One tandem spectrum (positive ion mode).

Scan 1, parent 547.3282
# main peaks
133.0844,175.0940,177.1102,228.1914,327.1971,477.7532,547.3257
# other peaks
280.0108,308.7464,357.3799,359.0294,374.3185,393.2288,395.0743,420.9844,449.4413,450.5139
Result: [M+H]+ of C24H50O13, probably dodecaethylene glycol, OCCOCCOCCOCCOCCOCCOCCOCCOCCOCCOCCOCCO. Confidence 0.77. Observed at 3.5 min.
Candidates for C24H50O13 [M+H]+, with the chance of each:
  dodecaethylene glycol, OCCOCCOCCOCCOCCOCCOCCOCCOCCOCCOCCOCCO (0.77)
  not listed (0.23)
Fragment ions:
  133.0844 C6H13O3+
  175.0940 C8H15O4+
  177.1102 C8H17O4+
  327.1971 C14H31O8+
  547.3257 C24H51O13+ precursor

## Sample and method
Instrument: Orbitrap Fusion
Run type: blank
Method: positive mode MS2, Orbitrap Fusion
Data set: DOM Interlab-LCMS 2021 - lab20
